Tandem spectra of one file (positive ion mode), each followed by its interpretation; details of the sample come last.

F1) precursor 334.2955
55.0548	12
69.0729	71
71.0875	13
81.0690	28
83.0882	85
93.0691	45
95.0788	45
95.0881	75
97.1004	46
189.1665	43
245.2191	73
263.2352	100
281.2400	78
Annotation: Ion C18H40NO4+, likely [M+NH4]+ of C18H36O4; structure open. RT 425 s.

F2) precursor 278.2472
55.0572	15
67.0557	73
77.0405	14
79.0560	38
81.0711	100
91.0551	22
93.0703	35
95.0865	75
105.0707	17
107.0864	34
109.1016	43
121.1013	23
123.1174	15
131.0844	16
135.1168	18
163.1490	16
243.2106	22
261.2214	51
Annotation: The ion is C18H32NO+. Class: Fatty Acyls. RT 396 s.
Assigned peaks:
261.2214: C18H29O+
243.2106: C18H27+
163.1490: C12H19+
135.1168: C10H15+
123.1174: C9H15+
121.1013: C9H13+
109.1016: C8H13+
107.0864: C8H11+
105.0707: C8H9+
95.0865: C7H11+
93.0703: C7H9+
91.0551: C7H7+

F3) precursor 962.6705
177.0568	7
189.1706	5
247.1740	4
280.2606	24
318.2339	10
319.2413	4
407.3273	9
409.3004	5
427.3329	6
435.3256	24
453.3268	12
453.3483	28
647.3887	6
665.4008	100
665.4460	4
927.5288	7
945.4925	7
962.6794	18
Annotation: Tentatively the lipid PI 42:3 (C51H93O13P, [M+NH4]+). RT 417 s.
Assigned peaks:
962.6794: C51H97NO13P+ (precursor)
665.4008: C33H62O11P+
453.3483: C27H50O3P+
427.3329: C25H48O3P+
407.3273: C22H48O4P+

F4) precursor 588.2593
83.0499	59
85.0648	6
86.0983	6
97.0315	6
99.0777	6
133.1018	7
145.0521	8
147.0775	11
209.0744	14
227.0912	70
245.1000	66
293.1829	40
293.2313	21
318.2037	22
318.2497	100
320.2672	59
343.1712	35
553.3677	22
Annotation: Low-mass fragments fit 133.1018 C10H13+, 83.0499 C5H7O+. Formula: undetermined. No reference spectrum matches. RT 417 s.

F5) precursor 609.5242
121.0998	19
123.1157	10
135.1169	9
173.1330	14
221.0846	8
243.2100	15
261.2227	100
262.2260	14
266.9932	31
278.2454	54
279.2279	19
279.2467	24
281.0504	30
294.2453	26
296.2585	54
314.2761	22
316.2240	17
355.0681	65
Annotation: Low-mass fragments fit 173.1330 C13H17+, 135.1169 C10H15+. Formula: undetermined. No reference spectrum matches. RT 384 s.

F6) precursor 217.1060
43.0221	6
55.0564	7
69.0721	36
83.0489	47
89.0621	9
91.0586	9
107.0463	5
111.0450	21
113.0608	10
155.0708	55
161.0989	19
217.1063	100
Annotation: [M+H]+ of C10H16O5; best candidate, uncertain: Lactone G (AA-DEG), O=C1CCCCC(=O)OCCOCCO1. RT 339 s.
Assigned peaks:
217.1063: C10H17O5+ (precursor)
155.0708: C8H11O3+
113.0608: C6H9O2+
111.0450: C6H7O2+
83.0489: C5H7O+
Possible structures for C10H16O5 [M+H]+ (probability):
Lactone G (AA-DEG), O=C1CCCCC(=O)OCCOCCO1 (0.57)
something else (0.43)

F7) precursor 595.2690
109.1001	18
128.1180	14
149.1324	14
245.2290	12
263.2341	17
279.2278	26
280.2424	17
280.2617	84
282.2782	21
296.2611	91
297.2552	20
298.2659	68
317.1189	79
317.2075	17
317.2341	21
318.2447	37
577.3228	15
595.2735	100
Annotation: Low-mass fragments fit 149.1324 C11H17+. Formula: undetermined. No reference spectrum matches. RT 422 s.

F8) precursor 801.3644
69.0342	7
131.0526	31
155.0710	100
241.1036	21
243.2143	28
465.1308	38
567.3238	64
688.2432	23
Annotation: Low-mass fragments fit 155.0710 C8H11O3+, 69.0342 C4H5O+. Formula: undetermined. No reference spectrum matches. RT 400 s.

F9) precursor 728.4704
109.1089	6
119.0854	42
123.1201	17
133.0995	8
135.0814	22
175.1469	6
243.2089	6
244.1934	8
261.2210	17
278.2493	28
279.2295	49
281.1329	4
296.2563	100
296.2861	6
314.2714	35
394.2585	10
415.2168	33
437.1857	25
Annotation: Low-mass fragments fit 135.0814 C9H11O+, 119.0854 C9H11+. Formula: undetermined. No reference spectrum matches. RT 362 s.

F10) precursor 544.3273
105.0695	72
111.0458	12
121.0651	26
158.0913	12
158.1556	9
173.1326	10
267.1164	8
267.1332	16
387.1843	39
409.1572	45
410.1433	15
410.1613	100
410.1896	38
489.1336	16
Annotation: Low-mass fragments fit 173.1326 C13H17+, 105.0695 C8H9+. Formula: undetermined. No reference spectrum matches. RT 328 s.

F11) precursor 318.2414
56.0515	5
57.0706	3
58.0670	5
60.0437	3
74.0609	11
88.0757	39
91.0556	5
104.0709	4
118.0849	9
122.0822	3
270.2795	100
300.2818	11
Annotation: Low-mass fragments fit 88.0757 C4H10NO+, 74.0609 C3H8NO+. Formula: undetermined. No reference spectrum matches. RT 403 s.

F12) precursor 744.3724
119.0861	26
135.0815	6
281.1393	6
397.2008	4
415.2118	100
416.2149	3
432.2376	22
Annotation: Low-mass fragments fit 135.0815 C9H11O+, 119.0861 C9H11+. Formula: undetermined. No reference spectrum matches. RT 358 s.

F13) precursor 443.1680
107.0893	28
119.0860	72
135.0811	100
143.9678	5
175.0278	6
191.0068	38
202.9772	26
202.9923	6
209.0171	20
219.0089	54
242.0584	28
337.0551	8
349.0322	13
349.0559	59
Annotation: Low-mass fragments fit 135.0811 C9H11O+, 119.0860 C9H11+. Formula: undetermined. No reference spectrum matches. RT 360 s.

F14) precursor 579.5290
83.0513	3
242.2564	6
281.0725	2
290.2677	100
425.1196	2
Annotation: Ion C32H71N2O6+, likely [2M+H]+ of C16H35NO3; structure open. This ion alone may not settle the call. RT 356 s.
Assigned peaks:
290.2677: C16H36NO3+

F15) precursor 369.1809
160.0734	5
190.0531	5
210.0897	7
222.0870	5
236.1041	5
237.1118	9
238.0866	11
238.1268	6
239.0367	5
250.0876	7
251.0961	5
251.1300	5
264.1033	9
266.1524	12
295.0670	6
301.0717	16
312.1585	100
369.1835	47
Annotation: Ion C21H25N2O4+, likely [M+H]+ of C21H24N2O4; structure open. RT 357 s.
Assigned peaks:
369.1835: C21H25N2O4+ (precursor)
312.1585: C19H22NO3+
266.1524: C18H20NO+
264.1033: C17H14NO2+
250.0876: C16H12NO2+
238.0866: C15H12NO2+
237.1118: C13H17O4+

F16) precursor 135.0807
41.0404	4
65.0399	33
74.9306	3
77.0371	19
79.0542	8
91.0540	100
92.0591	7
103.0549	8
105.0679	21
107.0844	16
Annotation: Tentative composition C9H11O+. Possibly formed in the source. RT 362 s.
Assigned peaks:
103.0549: C8H7+
91.0540: C7H7+
79.0542: C6H7+

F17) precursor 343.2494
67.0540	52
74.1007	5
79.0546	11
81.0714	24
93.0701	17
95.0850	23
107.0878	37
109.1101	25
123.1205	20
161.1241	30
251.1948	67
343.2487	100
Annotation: Low-mass fragments fit 95.0850 C7H11+, 93.0701 C7H9+, 79.0546 C6H7+, 67.0540 C5H7+. Formula: undetermined. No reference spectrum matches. RT 388 s.

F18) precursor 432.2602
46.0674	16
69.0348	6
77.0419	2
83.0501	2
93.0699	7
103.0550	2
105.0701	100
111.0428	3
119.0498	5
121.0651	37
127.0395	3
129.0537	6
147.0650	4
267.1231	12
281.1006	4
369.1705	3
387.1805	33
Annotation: Low-mass fragments fit 105.0701 C8H9+, 93.0699 C7H9+. Formula: undetermined. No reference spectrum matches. RT 328 s.

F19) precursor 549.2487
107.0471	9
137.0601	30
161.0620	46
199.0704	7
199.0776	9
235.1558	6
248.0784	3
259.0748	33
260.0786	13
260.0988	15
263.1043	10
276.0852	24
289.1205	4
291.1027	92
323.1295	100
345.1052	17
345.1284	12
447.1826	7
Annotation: [M+Na]+ of C30H38O8, probably COc1cc(C2Oc3c(OC)cc(C=CCOC(=O)CC(C)C)cc3C2COC(=O)CC(C)C)ccc1O. Class: 2-arylbenzofuran flavonoids. RT 422 s.
Assigned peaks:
447.1826: C27H27O6+
323.1295: C20H19O4+
291.1027: C19H15O3+
276.0852: C11H16O8+•
263.1043: C16H16NaO2+
235.1558: C11H23O5+
137.0601: C8H9O2+
107.0471: C5H8NaO+
Possible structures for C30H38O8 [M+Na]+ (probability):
COc1cc(C2Oc3c(OC)cc(C=CCOC(=O)CC(C)C)cc3C2COC(=O)CC(C)C)ccc1O (0.72)
something else (0.28)

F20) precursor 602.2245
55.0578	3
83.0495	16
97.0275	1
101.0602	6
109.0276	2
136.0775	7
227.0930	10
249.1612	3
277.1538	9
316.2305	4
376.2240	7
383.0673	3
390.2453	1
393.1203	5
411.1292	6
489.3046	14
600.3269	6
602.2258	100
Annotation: Low-mass fragments fit 101.0602 C5H9O2+, 83.0495 C5H7O+. Formula: undetermined. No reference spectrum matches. RT 391 s.

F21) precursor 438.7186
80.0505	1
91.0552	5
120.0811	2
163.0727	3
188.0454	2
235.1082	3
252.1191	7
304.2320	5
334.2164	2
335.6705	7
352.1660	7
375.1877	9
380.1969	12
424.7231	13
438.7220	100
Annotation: Low-mass fragments fit 120.0811 C8H10N+, 91.0552 C7H7+, 80.0505 C5H6N+. Formula: undetermined. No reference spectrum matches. RT 410 s.

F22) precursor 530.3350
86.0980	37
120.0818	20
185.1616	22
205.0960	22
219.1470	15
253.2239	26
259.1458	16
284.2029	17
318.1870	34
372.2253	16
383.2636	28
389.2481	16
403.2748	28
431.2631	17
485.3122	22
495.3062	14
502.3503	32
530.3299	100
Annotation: Neutral losses: CH3NO to 485.3122. Low-mass fragments fit 120.0818 C8H10N+. Formula: undetermined. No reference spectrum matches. RT 378 s.

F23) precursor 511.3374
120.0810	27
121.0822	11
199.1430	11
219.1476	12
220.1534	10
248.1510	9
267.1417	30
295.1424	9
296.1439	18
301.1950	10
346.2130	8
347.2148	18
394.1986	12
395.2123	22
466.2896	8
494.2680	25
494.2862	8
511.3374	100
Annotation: Low-mass fragments fit 120.0810 C8H10N+. Formula: undetermined. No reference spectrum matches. RT 382 s.

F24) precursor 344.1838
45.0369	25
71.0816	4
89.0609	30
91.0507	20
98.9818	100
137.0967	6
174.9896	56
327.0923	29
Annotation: Low-mass fragments fit 137.0967 C9H13O+, 89.0609 C4H9O2+. Formula: undetermined. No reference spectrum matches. RT 336 s.

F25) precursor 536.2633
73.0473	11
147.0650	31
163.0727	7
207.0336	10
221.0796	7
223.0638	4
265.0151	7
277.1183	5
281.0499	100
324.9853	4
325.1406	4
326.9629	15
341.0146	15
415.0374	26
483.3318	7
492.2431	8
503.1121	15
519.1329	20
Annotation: Reads as siloxane background ion. RT 372 s.

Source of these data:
Source given for the study: unidentified soil organisms
Acquired on: TripleTOF 5600
Method: positive mode, TripleTOF 5600
Material: soil
Dataset: Nitrogen deposition soil samples
MassIVE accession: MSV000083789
